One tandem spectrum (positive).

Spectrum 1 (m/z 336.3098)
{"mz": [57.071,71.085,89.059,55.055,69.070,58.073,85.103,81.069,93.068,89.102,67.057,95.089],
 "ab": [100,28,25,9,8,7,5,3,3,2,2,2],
 "ion": ["C4H9+","C5H11+","","C4H7+","C5H9+","","","","","","",""]}
Annotation: Tentatively Triethylene Glycol Monododecyl Ether, CCCCCCCCCCCCOCCOCCOCCO or a related isomer (C18H38O4, [M+NH4]+). Likely class: Organooxygen compounds. It comes off at 2969 s.
Chance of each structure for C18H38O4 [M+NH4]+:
  Triethylene Glycol Monododecyl Ether, CCCCCCCCCCCCOCCOCCOCCO (0.62)
  2-[2-[2-(10-methylundecoxy)ethoxy]ethoxy]ethanol, CC(C)CCCCCCCCCOCCOCCOCCO (0.03)
  not listed (0.35)

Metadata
Source: Sarcandra hainanensis
MS platform: 6520B Q-TOF LC/MS
Run details: material: plant extract
Dataset: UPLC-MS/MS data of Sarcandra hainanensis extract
